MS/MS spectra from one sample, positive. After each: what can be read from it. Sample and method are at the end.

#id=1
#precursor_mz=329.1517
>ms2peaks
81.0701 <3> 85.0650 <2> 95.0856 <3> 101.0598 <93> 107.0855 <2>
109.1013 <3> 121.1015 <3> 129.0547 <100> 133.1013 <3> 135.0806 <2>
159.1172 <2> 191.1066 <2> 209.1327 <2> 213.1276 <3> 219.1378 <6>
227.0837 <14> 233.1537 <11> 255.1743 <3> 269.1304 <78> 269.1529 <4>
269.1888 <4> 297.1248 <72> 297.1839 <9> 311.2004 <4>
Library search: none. Tentative formulas, best first: C16H26O5P+, score 0.48. Neutral losses: CH4O to 297.1248, C2H4O2 to 269.1304. By mass alone: 129.0547 C6H9O3+, 101.0598 C5H9O2+. Observed at 628 s.

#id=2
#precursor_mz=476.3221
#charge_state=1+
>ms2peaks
81.0702 <32>(C6H9+) 89.0599 <28>(C4H9O2+) 93.0700 <25>(C7H9+) 95.0855 <26>(C7H11+) 101.0598 <42>(C5H9O2+)
107.0857 <27>(C8H11+) 109.1012 <30>(C8H13+) 111.0441 <65>(C6H7O2+) 119.0856 <23>(C9H11+) 121.1012 <25>(C9H13+)
123.0805 <19>(C8H11O+) 123.1168 <19>(C9H15+) 129.0547 <100>(C6H9O3+) 133.1008 <29>(C10H13+) 135.0804 <29>(C9H11O+)
145.1014 <19>(C11H13+) 147.0656 <46>(C6H11O4+) 147.1169 <20>(C11H15+) 149.0963 <20>(C10H13O+) 159.1167 <23>(C12H15+)
163.1117 <25>(C11H15O+) 173.0965 <20>(C12H13O+) 183.1017 <30>(C10H15O3+) 201.1121 <66>(C10H17O4+) 313.2380 <34>(C18H33O4+)
379.3049 <23>(C20H43O6+ loss of C4H3NO2) 399.2152 <24> 427.2044 <18>
[M+NH4]+ of C24H42O8; a weak lead is 6-[12-(5-carboxypentanoyloxy)dodecoxy]-6-oxohexanoic acid, O=C(O)CCCCC(=O)OCCCCCCCCCCCCOC(=O)CCCCC(=O)O or something close to it. Observed at 630 s.

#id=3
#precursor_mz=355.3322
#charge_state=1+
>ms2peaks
81.0700 <22>(C6H9+) 86.0603 <18>(C4H8NO+) 93.0700 <24>(C7H9+) 95.0856 <20>(C7H11+) 107.0855 <27>(C8H11+)
109.1012 <28>(C8H13+) 119.0855 <22>(C9H11+) 121.1013 <25>(C9H13+) 123.0803 <18>(C8H11O+) 123.1169 <16>(C9H15+)
133.1011 <26>(C10H13+) 135.0806 <26>(C9H11O+) 142.1588 <22>(C9H20N+) 145.1015 <16>(C11H13+) 149.0966 <22>(C10H13O+)
157.1011 <21>(C12H13+) 163.1123 <18>(C11H15O+) 173.0968 <24> 184.1698 <25>(C11H22NO+) 226.1805 <100>(C13H24NO2+)
227.1428 <16> 232.1089 <30> 235.1484 <18> 263.1426 <20> 281.1541 <24>
295.1694 <48> 323.1641 <60> 337.2148 <24>
Likely formula C21H42N2O2 ([M+H]+, ion C21H43N2O2+). Class: Carboxylic acids and derivatives. A better scan would help confirm this. Observed at 630 s.

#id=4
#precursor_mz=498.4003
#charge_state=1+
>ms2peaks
81.0701 <2> 85.1014 <21>(C6H13+) 87.0443 <4> 89.0599 <100>(C4H9O2+) 93.0701 <2>
95.0856 <2> 97.1013 <5>(C7H13+) 99.1168 <3> 102.0552 <3> 107.0857 <2>
109.0651 <2> 117.0910 <6>(C6H13O2+) 121.1013 <3> 131.0706 <3> 133.0860 <60>(C6H13O3+)
155.1797 <2> 177.1124 <15>(C8H17O4+) 221.1374 <3> 239.1485 <3> 243.2323 <8>(C15H31O2+)
283.1748 <4> 287.2582 <5> 327.2018 <13>(C14H31O8+) 357.2547 <2> 449.2358 <3>
481.3739 <15>(C25H53O8+ loss of NH3)
[M+NH4]+ of C25H52O8; a weak lead is CCCCCCCCCCCOCCOCCOCCOCCOCCOCCOCCO or something close to it. Class: Organooxygen compounds. Observed at 630 s.
Possible structures for C25H52O8 [M+NH4]+ (probability): 54% CCCCCCCCCCCOCCOCCOCCOCCOCCOCCOCCO; 46% something else

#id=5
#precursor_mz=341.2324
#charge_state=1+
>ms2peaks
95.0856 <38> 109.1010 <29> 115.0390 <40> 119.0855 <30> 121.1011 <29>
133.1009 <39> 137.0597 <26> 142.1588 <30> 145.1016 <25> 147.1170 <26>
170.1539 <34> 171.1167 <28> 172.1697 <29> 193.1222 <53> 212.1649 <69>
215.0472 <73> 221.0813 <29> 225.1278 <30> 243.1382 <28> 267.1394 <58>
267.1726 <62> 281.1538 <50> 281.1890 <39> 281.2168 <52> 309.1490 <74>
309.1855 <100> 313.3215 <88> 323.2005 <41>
Composition C19H33O5+; not identified further. A better scan would help confirm this. Observed at 633 s.

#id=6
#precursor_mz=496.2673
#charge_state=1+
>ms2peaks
83.0857 <3> 93.0700 <2> 97.1013 <14>(C7H13+) 107.0856 <8>(C8H11+) 125.0962 <25>(C8H13O+)
135.0806 <8>(C9H11O+) 153.0912 <8>(C9H13O2+) 157.1225 <2> 171.1019 <3> 185.1173 <3>
203.1279 <22>(C10H19O4+) 245.0942 <8>(C12H18ClO3+) 277.1205 <100>(C13H22ClO4+) 447.2144 <7>(C22H36ClO7+ loss of CH7NO)
Likely formula C23H39ClO8 ([M+NH4]+, ion C23H43ClNO8+). Class: Carboxylic acids and derivatives. Observed at 634 s.

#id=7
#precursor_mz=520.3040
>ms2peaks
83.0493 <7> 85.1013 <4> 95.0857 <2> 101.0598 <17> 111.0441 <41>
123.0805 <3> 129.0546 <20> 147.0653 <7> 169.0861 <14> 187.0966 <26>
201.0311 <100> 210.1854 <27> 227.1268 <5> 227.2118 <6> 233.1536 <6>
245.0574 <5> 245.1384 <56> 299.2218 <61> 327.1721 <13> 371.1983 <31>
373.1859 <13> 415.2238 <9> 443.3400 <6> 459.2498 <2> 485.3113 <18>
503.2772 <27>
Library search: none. Tentative formulas, best first: C25H47NO8P+, score 0.27. Neutral losses: NH3 to 503.2772. By mass alone: 169.0861 C9H13O3+, 147.0653 C6H11O4+, 129.0546 C6H9O3+, 111.0441 C6H7O2+, 101.0598 C5H9O2+, 83.0493 C5H7O+. Observed at 635 s.

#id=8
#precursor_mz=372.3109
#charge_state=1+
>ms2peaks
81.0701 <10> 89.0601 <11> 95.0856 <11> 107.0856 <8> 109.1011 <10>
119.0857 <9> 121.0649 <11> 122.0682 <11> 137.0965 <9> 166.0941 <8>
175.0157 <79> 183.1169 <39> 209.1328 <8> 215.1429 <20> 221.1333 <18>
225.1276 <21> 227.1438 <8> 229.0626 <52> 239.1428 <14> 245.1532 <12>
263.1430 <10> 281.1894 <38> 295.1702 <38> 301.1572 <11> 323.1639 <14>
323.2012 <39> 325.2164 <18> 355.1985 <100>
Tentative composition C21H42NO4+. Some main peaks are unassigned, so the spectrum may be mixed. Observed at 636 s.

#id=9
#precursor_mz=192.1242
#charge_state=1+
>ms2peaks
85.0763 <13>(C4H9N2+) 95.0603 <12>(C5H7N2+ loss of C4H7N3) 105.9538 <27> 110.0354 <7> 110.0718 <36>(C5H8N3+ loss of C4H6N2)
111.0791 <18> 112.0868 <12>(C5H10N3+ loss of C4H4N2) 123.9645 <100> 124.0867 <16>(C6H10N3+ loss of C3H4N2) 125.0818 <16>(C5H9N4+ loss of C4H5N)
126.0657 <11> 126.0934 <6> 133.0762 <15>(C8H9N2+ loss of CH5N3) 134.0712 <13>(C7H8N3+ loss of C2H6N2) 135.0810 <7>
137.0815 <7>(C6H9N4+ loss of C3H5N) 146.9801 <18> 149.0823 <49>(C7H9N4+ loss of C2H5N) 150.1025 <18>(C8H12N3+ loss of CH2N2) 151.0118 <43>
151.0980 <60>(C7H11N4+ loss of C2H3N) 152.1062 <11>(C7H12N4+•) 152.9902 <6> 165.1133 <9>(C8H13N4+ loss of HCN) 169.0220 <43>
175.0978 <33>(C9H11N4+ loss of NH3) 179.0175 <13> 192.1243 <94>(C9H14N5+ precursor)
Composition C9H14N5+; not identified further. Observed at 771 s.

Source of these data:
Source given for the study: Ocean Environmental Samples
Acquired on: Q Exactive
Sample: method: Q Exactive LC-MS
Project: 220420 PlumesBlooms EnvMetabOrbi
Accession: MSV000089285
